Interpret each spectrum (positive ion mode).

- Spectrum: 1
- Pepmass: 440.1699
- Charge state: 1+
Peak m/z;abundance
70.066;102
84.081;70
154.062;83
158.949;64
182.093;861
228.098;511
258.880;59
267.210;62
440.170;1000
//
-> Best ion formula, uncertain: C19H27ClN5O5+. This ion alone may not settle the call. Estimated probability 0.68. Retention time: 1.3 min.
Peak formulas, by exact mass: 440.170 = C19H27ClN5O5+ (precursor); 228.098 = C9H14N3O4+; 182.093 = C8H12N3O2+; 154.062 = C6H8N3O2+; 84.081 = C5H10N+; 70.066 = C4H8N+

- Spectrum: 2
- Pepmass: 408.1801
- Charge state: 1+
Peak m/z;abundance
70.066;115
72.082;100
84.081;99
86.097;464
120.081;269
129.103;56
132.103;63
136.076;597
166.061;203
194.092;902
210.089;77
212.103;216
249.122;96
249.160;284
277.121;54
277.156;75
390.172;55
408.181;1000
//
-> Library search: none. Ranked ion formulas (unconfirmed): C16H30N3O7S+ 0.23. Fragments with one fitting formula: 136.076 C8H10NO+, 132.103 C6H14NO2+, 129.103 C6H13N2O+, 120.081 C8H10N+, 86.097 C5H12N+, 84.081 C5H10N+, 72.082 C4H10N+, 70.066 C4H8N+. Retention time: 2.9 min.

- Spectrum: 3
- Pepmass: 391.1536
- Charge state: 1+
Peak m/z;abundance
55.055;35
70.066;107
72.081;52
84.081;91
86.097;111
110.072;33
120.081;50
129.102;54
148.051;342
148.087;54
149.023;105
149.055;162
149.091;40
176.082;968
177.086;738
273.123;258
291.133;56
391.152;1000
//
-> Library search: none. Formula: undetermined. Fragments with one fitting formula: 148.087 C8H10N3+, 129.102 C6H13N2O+, 120.081 C8H10N+, 86.097 C5H12N+, 84.081 C5H10N+, 72.081 C4H10N+, 70.066 C4H8N+. Retention time: 2.5 min.

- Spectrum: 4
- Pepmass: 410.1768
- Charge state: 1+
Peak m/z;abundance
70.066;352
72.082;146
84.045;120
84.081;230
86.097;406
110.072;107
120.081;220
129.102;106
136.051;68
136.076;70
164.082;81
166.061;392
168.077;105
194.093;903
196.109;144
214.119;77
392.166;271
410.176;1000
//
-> Best ion formula, uncertain: C15H28N3O10+. Estimated probability 0.55. Retention time: 2.7 min.
Peak formulas, by exact mass: 410.176 = C15H28N3O10+ (precursor); 392.166 = C15H26N3O9+; 214.119 = C9H16N3O3+; 196.109 = C9H14N3O2+; 194.093 = C9H12N3O2+; 168.077 = C7H10N3O2+; 166.061 = C7H8N3O2+; 164.082 = C8H10N3O+; 136.076 = C8H10NO+; 136.051 = C6H6N3O+; 129.102 = C6H13N2O+; 120.081 = C8H10N+; 110.072 = C5H8N3+; 86.097 = C5H12N+; 84.081 = C5H10N+; 84.045 = C4H6NO+; 72.082 = C4H10N+; 70.066 = C4H8N+

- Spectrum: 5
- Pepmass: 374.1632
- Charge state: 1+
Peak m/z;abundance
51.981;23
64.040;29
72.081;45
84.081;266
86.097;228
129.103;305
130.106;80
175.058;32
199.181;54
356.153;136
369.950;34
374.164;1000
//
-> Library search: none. Ranked ion formulas (unconfirmed): C20H25ClN3O2+ 0.89. Top candidate: [M+H]+ of C20H24ClN3O2. If C20H25ClN3O2+: peaks explained: 356.153 C20H23ClN3O+, 129.103 C6H13N2O+, 86.097 C5H12N+, 84.081 C5H10N+, 72.081 C4H10N+, 64.040 CH6NO2+. Mass differences fit H2O to 356.153. Retention time: 1.6 min.

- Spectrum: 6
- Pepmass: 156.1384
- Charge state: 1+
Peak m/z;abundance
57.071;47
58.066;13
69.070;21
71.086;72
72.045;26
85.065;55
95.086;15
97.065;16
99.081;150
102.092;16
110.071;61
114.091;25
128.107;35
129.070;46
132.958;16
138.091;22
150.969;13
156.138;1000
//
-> C9H18NO+; most likely C9H17NO as [M+H]+. No structure assigned. Estimated probability 0.78. Retention time: 1.3 min.
Peak formulas, by exact mass: 156.138 = C9H18NO+ (precursor); 128.107 = C7H14NO+; 114.091 = C6H12NO+; 102.092 = C5H12NO+; 99.081 = C6H11O+; 97.065 = C6H9O+; 95.086 = C7H11+; 85.065 = C5H9O+; 72.045 = C3H6NO+; 71.086 = C5H11+; 69.070 = C5H9+; 58.066 = C3H8N+; 57.071 = C4H9+
Candidates for C9H17NO [M+H]+, with the chance of each: N-cyclopropylhexanamide, CCCCCC(=O)NC1CC1, p=22%; N-cyclopropyl-3-methylpentanamide, CCC(C)CC(=O)NC1CC1, p=5%; 3,3-dimethyl-N-prop-2-enylbutanamide, C=CCNC(=O)CC(C)(C)C, p=3%; not listed, p=70%

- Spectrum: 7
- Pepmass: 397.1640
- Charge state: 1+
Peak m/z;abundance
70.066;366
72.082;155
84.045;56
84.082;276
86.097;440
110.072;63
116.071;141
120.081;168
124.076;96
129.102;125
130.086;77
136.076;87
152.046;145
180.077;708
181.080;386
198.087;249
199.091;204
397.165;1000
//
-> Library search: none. Formula: undetermined. Fragments with one fitting formula: 152.046 C6H6N3O2+, 136.076 C8H10NO+, 129.102 C6H13N2O+, 124.076 C7H10NO+, 120.081 C8H10N+, 116.071 C5H10NO2+, 86.097 C5H12N+, 84.082 C5H10N+, 84.045 C4H6NO+, 72.082 C4H10N+, 70.066 C4H8N+. Retention time: 2.8 min.

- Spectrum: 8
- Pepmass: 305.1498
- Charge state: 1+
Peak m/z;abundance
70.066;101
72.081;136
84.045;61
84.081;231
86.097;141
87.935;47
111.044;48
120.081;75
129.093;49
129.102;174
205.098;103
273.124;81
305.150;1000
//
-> Ion formula C16H21N2O4+; adduct and structure open. A better scan would help confirm this. Estimated probability 0.91. Retention time: 2.0 min.
Peak formulas, by exact mass: 305.150 = C16H21N2O4+ (precursor); 273.124 = C15H17N2O3+; 205.098 = C11H13N2O2+; 129.102 = C6H13N2O+; 120.081 = C8H10N+; 111.044 = C6H7O2+; 86.097 = C5H12N+; 84.081 = C5H10N+; 84.045 = C4H6NO+; 72.081 = C4H10N+; 70.066 = C4H8N+

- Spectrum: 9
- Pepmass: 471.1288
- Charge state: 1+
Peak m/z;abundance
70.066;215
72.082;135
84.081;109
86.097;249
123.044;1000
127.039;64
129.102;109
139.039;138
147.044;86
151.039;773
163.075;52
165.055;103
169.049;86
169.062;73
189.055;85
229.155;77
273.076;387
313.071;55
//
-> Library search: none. Formula: undetermined. Fragments with one fitting formula: 139.039 C7H7O3+, 129.102 C6H13N2O+, 127.039 C6H7O3+, 123.044 C7H7O2+, 86.097 C5H12N+, 84.081 C5H10N+, 72.082 C4H10N+, 70.066 C4H8N+. Retention time: 2.6 min.

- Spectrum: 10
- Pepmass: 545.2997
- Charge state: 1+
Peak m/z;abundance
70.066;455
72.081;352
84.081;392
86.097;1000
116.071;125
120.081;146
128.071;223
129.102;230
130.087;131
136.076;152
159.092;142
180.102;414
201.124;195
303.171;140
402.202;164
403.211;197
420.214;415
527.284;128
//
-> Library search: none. Formula: undetermined. Fragments with one fitting formula: 159.092 C10H11N2+, 130.087 C6H12NO2+, 129.102 C6H13N2O+, 128.071 C6H10NO2+, 120.081 C8H10N+, 116.071 C5H10NO2+, 86.097 C5H12N+, 84.081 C5H10N+, 72.081 C4H10N+, 70.066 C4H8N+. Retention time: 2.9 min.

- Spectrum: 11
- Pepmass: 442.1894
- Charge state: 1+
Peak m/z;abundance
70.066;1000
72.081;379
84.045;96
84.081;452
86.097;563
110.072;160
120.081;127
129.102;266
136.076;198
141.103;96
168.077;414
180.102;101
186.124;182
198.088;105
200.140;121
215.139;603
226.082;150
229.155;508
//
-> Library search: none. Formula: undetermined. Fragments with one fitting formula: 168.077 C7H10N3O2+, 141.103 C7H13N2O+, 136.076 C8H10NO+, 129.102 C6H13N2O+, 120.081 C8H10N+, 110.072 C5H8N3+, 86.097 C5H12N+, 84.081 C5H10N+, 84.045 C4H6NO+, 72.081 C4H10N+, 70.066 C4H8N+. Retention time: 2.4 min.

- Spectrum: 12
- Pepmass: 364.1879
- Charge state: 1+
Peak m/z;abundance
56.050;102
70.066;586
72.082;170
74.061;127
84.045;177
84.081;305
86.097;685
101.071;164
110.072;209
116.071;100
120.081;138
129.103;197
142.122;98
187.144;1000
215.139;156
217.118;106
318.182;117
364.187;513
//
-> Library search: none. Ranked ion formulas (unconfirmed): C18H26N3O5+ 0.22. Fragments with one fitting formula: 129.103 C6H13N2O+, 120.081 C8H10N+, 116.071 C5H10NO2+, 101.071 C4H9N2O+, 86.097 C5H12N+, 84.081 C5H10N+, 84.045 C4H6NO+, 74.061 C3H8NO+, 72.082 C4H10N+, 70.066 C4H8N+, 56.050 C3H6N+. Retention time: 2.0 min.

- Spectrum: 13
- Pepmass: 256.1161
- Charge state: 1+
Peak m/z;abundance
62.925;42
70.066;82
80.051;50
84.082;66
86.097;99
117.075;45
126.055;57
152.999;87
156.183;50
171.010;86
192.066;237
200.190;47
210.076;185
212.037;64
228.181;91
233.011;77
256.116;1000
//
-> Ion formula C10H19NNaO5+; adduct and structure open. This ion alone may not settle the call. Retention time: 1.5 min.

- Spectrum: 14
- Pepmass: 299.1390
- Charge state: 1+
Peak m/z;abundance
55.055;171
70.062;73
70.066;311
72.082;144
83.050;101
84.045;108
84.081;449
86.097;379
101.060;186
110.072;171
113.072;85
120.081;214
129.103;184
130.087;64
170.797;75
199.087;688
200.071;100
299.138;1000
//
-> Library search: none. Ranked ion formulas (unconfirmed): C17H19N2O3+ 0.69. Top candidate: [M+H]+ of C17H18N2O3. If C17H19N2O3+: fragments: 200.071 C12H10NO2+, 199.087 C12H11N2O+, 130.087 C6H12NO2+, 129.103 C6H13N2O+, 120.081 C8H10N+, 113.072 C5H9N2O+, 101.060 C5H9O2+, 86.097 C5H12N+, 84.081 C5H10N+, 84.045 C4H6NO+, 83.050 C5H7O+, 72.082 C4H10N+, 70.066 C4H8N+, 55.055 C4H7+. Retention time: 2.0 min.

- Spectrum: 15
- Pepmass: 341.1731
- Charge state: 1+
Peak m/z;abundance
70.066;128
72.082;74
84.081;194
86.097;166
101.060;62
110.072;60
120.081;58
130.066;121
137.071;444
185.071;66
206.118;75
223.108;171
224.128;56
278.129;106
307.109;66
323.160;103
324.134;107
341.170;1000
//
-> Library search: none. Ranked ion formulas (unconfirmed): C17H21N6O2+ 0.18. Fragments with one fitting formula: 137.071 C7H9N2O+, 130.066 C9H8N+, 120.081 C8H10N+, 110.072 C5H8N3+, 101.060 C5H9O2+, 86.097 C5H12N+, 84.081 C5H10N+, 72.082 C4H10N+, 70.066 C4H8N+. Retention time: 2.4 min.

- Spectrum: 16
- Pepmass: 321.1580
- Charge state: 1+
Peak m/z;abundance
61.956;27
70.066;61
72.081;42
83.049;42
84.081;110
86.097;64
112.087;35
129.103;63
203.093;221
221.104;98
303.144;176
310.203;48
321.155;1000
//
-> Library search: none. Formula: undetermined. Fragments with one fitting formula: 129.103 C6H13N2O+, 112.087 C5H10N3+, 86.097 C5H12N+, 84.081 C5H10N+, 83.049 C5H7O+, 72.081 C4H10N+, 70.066 C4H8N+. Retention time: 1.2 min.

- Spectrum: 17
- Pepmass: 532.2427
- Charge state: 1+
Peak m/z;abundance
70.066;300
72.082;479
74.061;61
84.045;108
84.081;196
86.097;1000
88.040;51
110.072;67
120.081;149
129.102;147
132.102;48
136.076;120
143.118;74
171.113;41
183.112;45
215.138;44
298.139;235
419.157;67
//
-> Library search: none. Formula: undetermined. Fragments with one fitting formula: 136.076 C8H10NO+, 129.102 C6H13N2O+, 120.081 C8H10N+, 110.072 C5H8N3+, 88.040 C3H6NO2+, 86.097 C5H12N+, 84.081 C5H10N+, 84.045 C4H6NO+, 74.061 C3H8NO+, 72.082 C4H10N+, 70.066 C4H8N+. Retention time: 2.7 min.

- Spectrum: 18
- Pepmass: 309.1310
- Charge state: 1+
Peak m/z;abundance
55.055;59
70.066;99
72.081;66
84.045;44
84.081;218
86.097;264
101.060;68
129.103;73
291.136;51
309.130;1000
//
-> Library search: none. Ranked ion formulas (unconfirmed): C12H17N6O4+ 0.15. Fragments with one fitting formula: 129.103 C6H13N2O+, 101.060 C5H9O2+, 86.097 C5H12N+, 84.081 C5H10N+, 72.081 C4H10N+, 70.066 C4H8N+. Retention time: 1.2 min.

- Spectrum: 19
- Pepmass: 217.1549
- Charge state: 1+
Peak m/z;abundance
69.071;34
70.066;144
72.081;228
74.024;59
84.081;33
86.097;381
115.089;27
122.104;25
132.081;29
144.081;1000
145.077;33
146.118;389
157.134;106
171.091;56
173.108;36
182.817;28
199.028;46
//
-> C10H21N2O3+; most likely C10H20N2O3 as [M+H]+. No structure assigned. Class: Carboxylic acids and derivatives. Estimated probability 0.92. Retention time: 1.8 min.
Peak formulas, by exact mass: 157.134 = C8H17N2O+; 146.118 = C7H16NO2+; 86.097 = C5H12N+; 74.024 = C2H4NO2+; 72.081 = C4H10N+; 70.066 = C4H8N+

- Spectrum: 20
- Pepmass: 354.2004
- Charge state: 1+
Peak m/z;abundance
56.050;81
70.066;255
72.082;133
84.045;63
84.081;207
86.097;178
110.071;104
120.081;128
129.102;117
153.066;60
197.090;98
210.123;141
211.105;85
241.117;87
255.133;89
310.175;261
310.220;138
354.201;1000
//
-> C15H29N3NaO5+; most likely C15H29N3O5 as [M+Na]+. No structure assigned. Estimated probability 0.74. Retention time: 1.9 min.
Peak formulas, by exact mass: 354.201 = C15H29N3NaO5+ (precursor); 310.175 = C13H25N3NaO4+; 255.133 = C10H20N2NaO4+; 241.117 = C9H18N2NaO4+; 197.090 = C7H14N2NaO3+; 153.066 = C7H9N2O2+; 129.102 = C6H13N2O+; 120.081 = C8H10N+; 110.071 = C5H8N3+; 86.097 = C5H12N+; 84.081 = C5H10N+; 84.045 = C4H6NO+; 72.082 = C4H10N+; 70.066 = C4H8N+; 56.050 = C3H6N+

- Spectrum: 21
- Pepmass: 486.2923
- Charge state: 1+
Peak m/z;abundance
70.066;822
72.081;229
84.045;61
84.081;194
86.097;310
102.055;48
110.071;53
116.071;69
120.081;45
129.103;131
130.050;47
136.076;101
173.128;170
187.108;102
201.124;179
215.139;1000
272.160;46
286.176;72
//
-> C22H40N5O7+; most likely C22H39N5O7 as [M+H]+. No structure assigned. Estimated probability 0.90. Retention time: 2.4 min.
Peak formulas, by exact mass: 286.176 = C13H24N3O4+; 272.160 = C12H22N3O4+; 215.139 = C10H19N2O3+; 201.124 = C9H17N2O3+; 187.108 = C8H15N2O3+; 173.128 = C8H17N2O2+; 136.076 = C8H10NO+; 130.050 = C5H8NO3+; 129.103 = C6H13N2O+; 120.081 = C8H10N+; 116.071 = C5H10NO2+; 110.071 = C5H8N3+; 102.055 = C4H8NO2+; 86.097 = C5H12N+; 84.081 = C5H10N+; 84.045 = C4H6NO+; 72.081 = C4H10N+; 70.066 = C4H8N+

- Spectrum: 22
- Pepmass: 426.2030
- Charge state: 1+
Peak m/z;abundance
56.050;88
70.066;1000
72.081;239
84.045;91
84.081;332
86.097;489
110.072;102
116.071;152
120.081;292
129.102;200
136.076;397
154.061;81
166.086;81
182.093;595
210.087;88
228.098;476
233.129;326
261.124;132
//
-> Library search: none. Ranked ion formulas (unconfirmed): C23H28N3O5+ 0.15. Fragments with one fitting formula: 154.061 C6H8N3O2+, 136.076 C8H10NO+, 129.102 C6H13N2O+, 120.081 C8H10N+, 116.071 C5H10NO2+, 110.072 C5H8N3+, 86.097 C5H12N+, 84.081 C5H10N+, 84.045 C4H6NO+, 72.081 C4H10N+, 70.066 C4H8N+. Retention time: 2.6 min.

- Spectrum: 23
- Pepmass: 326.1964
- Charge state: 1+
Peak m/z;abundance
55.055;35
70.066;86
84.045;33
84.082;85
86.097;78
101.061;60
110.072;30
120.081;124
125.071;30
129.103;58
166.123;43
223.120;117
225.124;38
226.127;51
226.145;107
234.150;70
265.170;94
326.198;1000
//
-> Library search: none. Ranked ion formulas (unconfirmed): C17H28NO5+ 0.55. If C17H28NO5+: fragments: 234.150 C14H20NO2+, 226.145 C12H20NO3+, 166.123 C10H16NO+, 120.081 C8H10N+, 101.061 C5H9O2+, 86.097 C5H12N+, 84.082 C5H10N+, 84.045 C4H6NO+, 70.066 C4H8N+, 55.055 C4H7+. Retention time: 1.0 min.

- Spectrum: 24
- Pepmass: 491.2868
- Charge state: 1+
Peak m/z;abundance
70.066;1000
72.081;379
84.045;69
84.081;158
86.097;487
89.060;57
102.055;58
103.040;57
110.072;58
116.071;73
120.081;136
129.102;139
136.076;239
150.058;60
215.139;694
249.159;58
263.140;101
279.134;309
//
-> C25H39N4O6+; most likely C25H38N4O6 as [M+H]+. No structure assigned. Estimated probability 0.90. Retention time: 2.6 min.
Peak formulas, by exact mass: 279.134 = C14H19N2O4+; 263.140 = C14H19N2O3+; 215.139 = C10H19N2O3+; 136.076 = C8H10NO+; 129.102 = C6H13N2O+; 120.081 = C8H10N+; 116.071 = C5H10NO2+; 110.072 = C5H8N3+; 103.040 = C4H7O3+; 102.055 = C4H8NO2+; 86.097 = C5H12N+; 84.081 = C5H10N+; 84.045 = C4H6NO+; 72.081 = C4H10N+; 70.066 = C4H8N+

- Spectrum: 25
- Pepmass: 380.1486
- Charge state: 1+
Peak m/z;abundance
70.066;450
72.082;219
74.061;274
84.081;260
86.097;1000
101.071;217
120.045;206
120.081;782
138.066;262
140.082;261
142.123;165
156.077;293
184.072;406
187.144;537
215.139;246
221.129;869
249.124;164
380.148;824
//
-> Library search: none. Ranked ion formulas (unconfirmed): C14H26N3O7S+ 0.21. Fragments with one fitting formula: 156.077 C6H10N3O2+, 142.123 C8H16NO+, 140.082 C6H10N3O+, 120.081 C8H10N+, 101.071 C4H9N2O+, 86.097 C5H12N+, 84.081 C5H10N+, 74.061 C3H8NO+, 72.082 C4H10N+, 70.066 C4H8N+. Retention time: 2.7 min.

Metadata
Organism or sample type: Homo sapiens
MS platform: Q Exactive
Treatment: anti-inflammatory diet
Method: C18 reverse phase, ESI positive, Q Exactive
Clinical group: rheumatoid arthritis
Material: feces
Extract: methanol-water (1:1)
Time: visit T2
Data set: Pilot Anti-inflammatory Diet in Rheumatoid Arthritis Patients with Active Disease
Tags: rheumatoid arthritis, diet
